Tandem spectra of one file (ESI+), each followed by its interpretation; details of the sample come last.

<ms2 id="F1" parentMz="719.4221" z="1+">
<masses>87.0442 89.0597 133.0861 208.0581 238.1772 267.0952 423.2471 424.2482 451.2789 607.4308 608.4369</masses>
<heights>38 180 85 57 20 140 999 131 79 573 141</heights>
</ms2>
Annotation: Low-mass fragments fit 133.0861 C6H13O3+, 89.0597 C4H9O2+. Commonly read as 89.0597 (polyethylene glycol unit), though other structures fit. Formula: undetermined. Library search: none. Observed at 4.8 min.

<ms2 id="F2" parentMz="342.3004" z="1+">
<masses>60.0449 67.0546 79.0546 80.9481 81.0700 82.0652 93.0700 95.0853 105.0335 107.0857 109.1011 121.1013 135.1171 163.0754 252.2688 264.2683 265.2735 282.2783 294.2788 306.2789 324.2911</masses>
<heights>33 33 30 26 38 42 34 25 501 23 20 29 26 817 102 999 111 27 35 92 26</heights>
<annotation>"" "" "" "" "" "C5H8N+" "" "" "C7H5O+" "" "" "" "" "" "C17H34N+ (C3H6O3 lost)" "C18H34N+ (C2H6O3 lost)" "" "" "" "C20H36NO+ (2 H2O lost)" ""</annotation>
</ms2>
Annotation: Likely the lipid Cer 20:1;O2 (C20H39NO3, [M+H]+). Observed at 4.7 min.

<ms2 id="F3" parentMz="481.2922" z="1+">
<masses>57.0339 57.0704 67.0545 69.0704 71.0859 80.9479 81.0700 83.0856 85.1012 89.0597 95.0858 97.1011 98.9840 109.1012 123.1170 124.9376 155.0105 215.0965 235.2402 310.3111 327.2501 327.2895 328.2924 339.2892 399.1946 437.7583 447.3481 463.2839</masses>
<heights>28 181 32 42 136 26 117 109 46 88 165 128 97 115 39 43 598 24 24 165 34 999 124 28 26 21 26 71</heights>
<annotation>"" "C4H9+" "" "C5H9+" "C5H11+" "" "C6H9+" "C6H11+" "C6H13+" "C4H9O2+" "C7H11+" "C7H13+" "H4O4P+" "C8H13+" "" "" "C3H8O5P+" "" "" "" "" "C20H39O3+" "" "" "" "" "" ""</annotation>
</ms2>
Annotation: Tentative composition C23H46O8P+. Observed at 4.8 min.

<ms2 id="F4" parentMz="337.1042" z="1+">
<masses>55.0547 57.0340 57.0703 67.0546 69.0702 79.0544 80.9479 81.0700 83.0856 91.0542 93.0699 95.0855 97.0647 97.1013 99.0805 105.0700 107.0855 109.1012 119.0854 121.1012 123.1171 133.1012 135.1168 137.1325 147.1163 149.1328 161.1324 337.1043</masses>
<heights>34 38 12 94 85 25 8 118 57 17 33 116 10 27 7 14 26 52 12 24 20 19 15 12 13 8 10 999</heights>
<annotation>"C4H7+" "C3H5O+" "C4H9+" "C5H7+" "C5H9+" "C6H7+" "" "C6H9+" "C6H11+" "C7H7+" "C7H9+" "C7H11+" "C6H9O+" "C7H13+" "C6H11O+" "C8H9+" "C8H11+" "C8H13+" "C9H11+" "C9H13+" "" "C10H13+" "C10H15+" "" "C11H15+" "" "" "precursor"</annotation>
</ms2>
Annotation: Ion C18H18NaO5+, likely [M+Na]+ of C18H18O5; structure open. Observed at 4.2 min.

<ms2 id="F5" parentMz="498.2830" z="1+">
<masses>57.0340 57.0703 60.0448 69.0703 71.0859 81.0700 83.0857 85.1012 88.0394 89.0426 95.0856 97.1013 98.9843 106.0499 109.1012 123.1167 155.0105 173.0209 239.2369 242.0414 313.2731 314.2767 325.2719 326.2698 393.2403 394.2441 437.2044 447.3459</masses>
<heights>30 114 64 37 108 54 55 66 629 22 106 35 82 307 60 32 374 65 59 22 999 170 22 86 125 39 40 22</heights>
<annotation>"" "C4H9+" "C2H6NO+" "" "C5H11+" "C6H9+" "C6H11+" "C6H13+" "C3H6NO2+" "" "C7H11+" "" "H4O4P+" "C3H8NO3+" "C8H13+" "" "C3H8O5P+" "C3H10O6P+" "C16H31O+" "" "C19H37O3+" "" "" "C19H36NO3+" "C19H38O6P+" "" "" ""</annotation>
</ms2>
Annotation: Tentatively the lipid LPS 16:0 (C22H44NO9P, [M+H]+). Observed at 4.3 min.

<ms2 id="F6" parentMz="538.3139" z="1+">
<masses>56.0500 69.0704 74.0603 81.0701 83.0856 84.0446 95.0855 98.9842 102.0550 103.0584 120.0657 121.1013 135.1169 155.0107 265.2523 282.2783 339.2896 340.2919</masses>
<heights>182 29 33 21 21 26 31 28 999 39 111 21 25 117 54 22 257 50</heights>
<annotation>"C3H6N+" "" "" "" "" "" "" "" "C4H8NO2+" "" "C4H10NO3+" "" "" "C3H8O5P+" "C18H33O+" "" "C21H39O3+" ""</annotation>
</ms2>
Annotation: Ion C25H49NO9P+, likely [M+H]+ of C25H48NO9P; structure open. Likely class: Glycerophospholipids. Observed at 4.4 min.
Ranked candidates for C25H48NO9P [M+H]+: CCCCCCCCC=CCCCCCCCC(=O)OCC(O)COP(=O)(O)OC(C)C(N)C(=O)O 28% | none of these 72%

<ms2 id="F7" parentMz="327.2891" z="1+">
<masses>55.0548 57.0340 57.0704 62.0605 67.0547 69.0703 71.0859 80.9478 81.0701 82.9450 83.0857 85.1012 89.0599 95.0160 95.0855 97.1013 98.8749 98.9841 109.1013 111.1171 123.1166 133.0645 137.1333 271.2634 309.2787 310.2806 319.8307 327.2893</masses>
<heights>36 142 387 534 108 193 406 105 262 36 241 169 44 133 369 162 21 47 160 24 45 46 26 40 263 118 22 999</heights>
<annotation>"C4H7+" "C3H5O+" "C4H9+" "" "C5H7+" "C5H9+" "C5H11+" "" "C6H9+" "" "C6H11+" "C6H13+" "" "" "C7H11+" "C7H13+" "" "" "C8H13+" "C8H15+" "C9H15+" "" "C10H17+" "C17H35O2+ (C3H4O lost)" "C20H37O2+ (H2O lost)" "" "" "precursor"</annotation>
</ms2>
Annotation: Composition C20H39O3+; not identified further. Observed at 4.6 min.

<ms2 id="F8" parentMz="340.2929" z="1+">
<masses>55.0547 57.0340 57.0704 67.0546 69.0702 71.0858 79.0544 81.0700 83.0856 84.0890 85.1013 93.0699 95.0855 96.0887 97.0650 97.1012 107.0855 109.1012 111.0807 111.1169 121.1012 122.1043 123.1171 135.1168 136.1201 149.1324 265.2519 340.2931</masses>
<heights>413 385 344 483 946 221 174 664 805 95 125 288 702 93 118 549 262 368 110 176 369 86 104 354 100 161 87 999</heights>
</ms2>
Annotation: Low-mass fragments fit 135.1168 C10H15+, 123.1171 C9H15+, 121.1012 C9H13+, 111.1169 C8H15+, 111.0807 C7H11O+, 109.1012 C8H13+, 107.0855 C8H11+, 97.1012 C7H13+, 97.0650 C6H9O+, 95.0855 C7H11+, 93.0699 C7H9+, 85.1013 C6H13+, 83.0856 C6H11+, 81.0700 C6H9+, 79.0544 C6H7+, 71.0858 C5H11+, 69.0702 C5H9+, 67.0546 C5H7+, 57.0704 C4H9+, 57.0340 C3H5O+, 55.0547 C4H7+. Formula: undetermined. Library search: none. Observed at 4.6 min.

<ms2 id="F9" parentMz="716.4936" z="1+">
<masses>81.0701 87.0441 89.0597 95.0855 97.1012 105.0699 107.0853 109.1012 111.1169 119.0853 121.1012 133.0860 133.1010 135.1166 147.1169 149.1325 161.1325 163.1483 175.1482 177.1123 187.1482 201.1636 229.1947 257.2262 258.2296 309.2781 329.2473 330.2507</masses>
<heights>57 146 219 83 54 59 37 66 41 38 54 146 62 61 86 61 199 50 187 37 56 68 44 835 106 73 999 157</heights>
<annotation>"C6H9+" "C4H7O2+" "" "C7H11+" "C7H13+" "C8H9+" "" "C8H13+" "C8H15+" "" "C9H13+" "" "C10H13+" "C10H15+" "C11H15+" "C11H17+" "C12H17+" "C12H19+" "C13H19+" "" "C14H19+" "C15H21+" "C17H25+" "C19H29+" "" "C20H37O2+" "C22H33O2+" ""</annotation>
</ms2>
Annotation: Ion C38H70NO11+, likely [M+NH4]+ of C38H66O11; structure open. Observed at 5.1 min.
Ranked candidates for C38H66O11 [M+NH4]+: CC(C)C1=CC2=CCC3C(C)(C(=O)OCCOCCOCCOCCOCCOCCOCCOCCOCCO)CCCC3(C)C2CC1 (in silico) 17% | none of these 83%

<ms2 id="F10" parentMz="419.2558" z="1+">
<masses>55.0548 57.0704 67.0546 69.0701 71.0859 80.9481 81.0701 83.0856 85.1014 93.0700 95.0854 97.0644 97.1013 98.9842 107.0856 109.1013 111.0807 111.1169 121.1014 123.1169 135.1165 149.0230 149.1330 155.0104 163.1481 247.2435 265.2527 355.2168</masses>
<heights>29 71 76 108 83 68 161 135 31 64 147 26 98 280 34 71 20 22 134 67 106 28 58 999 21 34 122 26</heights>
<annotation>"" "C4H9+" "C5H7+" "C5H9+" "C5H11+" "" "C6H9+" "C6H11+" "" "C7H9+" "C7H11+" "" "C7H13+" "H4O4P+" "" "C8H13+" "" "" "C9H13+" "C9H15+" "C10H15+" "" "C11H17+" "C3H8O5P+" "" "" "C18H33O+" ""</annotation>
</ms2>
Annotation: [M+H]+ of C21H39O6P; a weak lead is CPA(18:1(9Z)/0:0), CCCCCCCCC=CCCCCCCCC(=O)OCC1COP(=O)(O)O1 or something close to it. Observed at 4.9 min.

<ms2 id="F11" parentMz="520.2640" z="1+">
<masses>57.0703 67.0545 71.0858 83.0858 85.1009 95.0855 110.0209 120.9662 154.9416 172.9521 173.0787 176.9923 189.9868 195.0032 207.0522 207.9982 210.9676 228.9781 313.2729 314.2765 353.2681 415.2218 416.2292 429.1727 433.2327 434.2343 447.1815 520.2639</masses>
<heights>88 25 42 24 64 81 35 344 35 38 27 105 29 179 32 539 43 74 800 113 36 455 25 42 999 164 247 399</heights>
<annotation>"C4H9+" "" "C5H11+" "" "C6H13+" "C7H11+" "" "" "" "" "" "C3H7NaO5P+" "" "C3H9NaO6P+" "" "C3H8NNaO6P+" "" "" "C19H37O3+" "" "" "C19H37NaO6P+" "" "" "C19H39NaO7P+ (C3H5NO2 lost)" "" "" "precursor"</annotation>
</ms2>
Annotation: Tentatively the lipid LPS 16:0 (C22H44NO9P, [M+Na]+). Observed at 4.2 min.

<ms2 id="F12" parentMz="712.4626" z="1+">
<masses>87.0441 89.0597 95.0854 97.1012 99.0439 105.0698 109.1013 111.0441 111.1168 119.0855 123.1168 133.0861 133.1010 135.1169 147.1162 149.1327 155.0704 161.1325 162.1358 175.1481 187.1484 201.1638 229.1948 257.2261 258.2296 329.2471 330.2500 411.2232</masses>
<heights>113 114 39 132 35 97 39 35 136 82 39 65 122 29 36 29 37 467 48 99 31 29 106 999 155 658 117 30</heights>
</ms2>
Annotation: Low-mass fragments fit 161.1325 C12H17+, 133.1010 C10H13+, 133.0861 C6H13O3+, 119.0855 C9H11+, 111.1168 C8H15+, 105.0698 C8H9+, 97.1012 C7H13+, 89.0597 C4H9O2+, 87.0441 C4H7O2+. Formula: undetermined. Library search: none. Observed at 5.1 min.

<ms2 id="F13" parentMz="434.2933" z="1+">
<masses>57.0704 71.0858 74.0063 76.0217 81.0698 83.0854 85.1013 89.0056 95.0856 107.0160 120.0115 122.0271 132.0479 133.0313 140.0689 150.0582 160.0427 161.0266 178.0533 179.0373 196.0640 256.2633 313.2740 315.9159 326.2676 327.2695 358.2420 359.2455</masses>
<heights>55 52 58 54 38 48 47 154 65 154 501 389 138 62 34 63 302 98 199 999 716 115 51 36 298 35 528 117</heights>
<annotation>"C4H9+" "C5H11+" "C2H4NS+" "C2H6NS+" "" "C6H11+" "C6H13+" "C3H5OS+" "C7H11+" "C3H7O2S+" "C3H6NO2S+" "C3H8NO2S+" "C5H10NOS+" "C5H9O2S+" "" "C5H12NO2S+" "C6H10NO2S+" "C6H9O3S+" "C6H12NO3S+" "C6H11O4S+" "C6H14NO4S+" "C16H34NO+" "C19H37O3+" "" "" "" "C19H36NO3S+ (C3H8O2 lost)" ""</annotation>
</ms2>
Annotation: [M+H]+ of C22H43NO5S; a weak lead is CCCCCCCCCCCCCCCC(=O)NC(CSCC(O)CO)C(=O)O or something close to it. Observed at 4.7 min.
Ranked candidates for C22H43NO5S [M+H]+: CCCCCCCCCCCCCCCC(=O)NC(CSCC(O)CO)C(=O)O 51% | CCCCCCCCCCCCCCCC(=O)NC(CSC(CO)CO)C(=O)O 9% | none of these 40%

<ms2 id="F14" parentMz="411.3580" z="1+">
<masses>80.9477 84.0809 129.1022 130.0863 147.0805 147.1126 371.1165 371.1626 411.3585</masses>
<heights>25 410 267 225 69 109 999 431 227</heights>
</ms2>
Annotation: Composition C24H47N2O3+; not identified further. Some main peaks are unassigned, so the spectrum may be mixed. Observed at 4.2 min.

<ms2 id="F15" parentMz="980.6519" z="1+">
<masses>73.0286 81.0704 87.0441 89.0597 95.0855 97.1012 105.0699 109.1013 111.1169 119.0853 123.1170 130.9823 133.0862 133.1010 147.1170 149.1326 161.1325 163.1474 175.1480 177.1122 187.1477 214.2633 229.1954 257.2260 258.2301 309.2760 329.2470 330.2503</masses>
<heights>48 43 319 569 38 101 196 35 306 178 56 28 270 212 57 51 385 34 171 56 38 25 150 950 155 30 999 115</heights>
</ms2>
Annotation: Low-mass fragments fit 161.1325 C12H17+, 149.1326 C11H17+, 147.1170 C11H15+, 133.1010 C10H13+, 133.0862 C6H13O3+, 123.1170 C9H15+, 119.0853 C9H11+, 111.1169 C8H15+, 105.0699 C8H9+, 97.1012 C7H13+, 89.0597 C4H9O2+, 87.0441 C4H7O2+. Commonly read as 133.0862 (polyethylene glycol unit), 89.0597 (polyethylene glycol unit), though other structures fit. Formula: undetermined. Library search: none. Observed at 5.1 min.

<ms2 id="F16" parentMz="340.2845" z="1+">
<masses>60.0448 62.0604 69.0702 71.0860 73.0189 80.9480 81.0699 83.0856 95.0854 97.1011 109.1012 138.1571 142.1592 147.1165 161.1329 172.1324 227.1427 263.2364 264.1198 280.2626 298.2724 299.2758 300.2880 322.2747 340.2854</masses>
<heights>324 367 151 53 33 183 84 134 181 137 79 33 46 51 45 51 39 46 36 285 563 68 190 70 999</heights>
<annotation>"C2H6NO+" "C2H8NO+" "C5H9+" "C5H11+" "" "" "C6H9+" "C6H11+" "C7H11+" "C7H13+" "C8H13+" "" "C9H20N+" "C11H15+" "C12H17+" "C9H18NO2+" "" "C18H31O+ (C2H7NO2 lost)" "" "C18H34NO+ (C2H4O2 lost)" "" "" "" "C20H36NO2+ (H2O lost)" "precursor"</annotation>
</ms2>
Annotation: Composition C20H38NO3+; not identified further. Observed at 5.0 min.

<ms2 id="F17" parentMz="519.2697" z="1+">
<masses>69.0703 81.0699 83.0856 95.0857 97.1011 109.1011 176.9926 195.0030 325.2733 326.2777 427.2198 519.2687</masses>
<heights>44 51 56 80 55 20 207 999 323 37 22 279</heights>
<annotation>"C5H9+" "C6H9+" "C6H11+" "C7H11+" "C7H13+" "" "C3H7NaO5P+" "C3H9NaO6P+" "C20H37O3+" "" "" "precursor"</annotation>
</ms2>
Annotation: Ion C23H45NaO9P+, likely [M+Na]+ of C23H45O9P; structure open. Observed at 4.4 min.

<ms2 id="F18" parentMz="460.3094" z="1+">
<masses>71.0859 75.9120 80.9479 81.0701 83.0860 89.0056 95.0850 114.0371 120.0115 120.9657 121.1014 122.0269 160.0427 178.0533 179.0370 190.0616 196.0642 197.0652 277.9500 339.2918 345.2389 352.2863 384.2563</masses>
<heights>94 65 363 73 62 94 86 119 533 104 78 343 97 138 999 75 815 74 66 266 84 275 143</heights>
<annotation>"C5H11+" "" "" "C6H9+" "C6H11+" "C3H5OS+" "C7H11+" "C5H8NS+" "C3H6NO2S+" "" "C9H13+" "C3H8NO2S+" "C6H10NO2S+" "C6H12NO3S+" "C6H11O4S+" "" "C6H14NO4S+" "" "" "" "" "" "C21H38NO3S+ (C3H8O2 lost)"</annotation>
</ms2>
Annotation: Ion C24H46NO5S+, likely [M+H]+ of C24H45NO5S; structure open. Observed at 4.8 min.
Ranked candidates for C24H45NO5S [M+H]+: CCCCCCCCC=CCCCCCCCC(=O)NC(CSCC(O)CO)C(=O)O (in silico) 20% | none of these 80%

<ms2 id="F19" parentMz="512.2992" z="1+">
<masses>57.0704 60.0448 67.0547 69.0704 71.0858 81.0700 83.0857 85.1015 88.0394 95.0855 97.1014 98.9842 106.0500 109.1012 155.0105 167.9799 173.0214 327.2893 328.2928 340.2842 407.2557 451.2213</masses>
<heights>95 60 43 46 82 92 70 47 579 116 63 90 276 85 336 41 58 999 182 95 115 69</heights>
<annotation>"C4H9+" "C2H6NO+" "C5H7+" "C5H9+" "C5H11+" "C6H9+" "C6H11+" "C6H13+" "C3H6NO2+" "C7H11+" "C7H13+" "H4O4P+" "C3H8NO3+" "C8H13+" "C3H8O5P+" "" "C3H10O6P+" "C20H39O3+" "" "C20H38NO3+" "C20H40O6P+" ""</annotation>
</ms2>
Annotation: Tentatively the lipid LPS 17:0 (C23H46NO9P, [M+H]+). Observed at 4.4 min.

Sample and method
Organism or sample type: Leptospira
MS platform: Q Exactive
Preparation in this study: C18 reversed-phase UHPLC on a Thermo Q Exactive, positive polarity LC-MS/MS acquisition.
Method: C18 RP-UHPLC Q Exactive positive mode
Medium: EMJH medium
MassIVE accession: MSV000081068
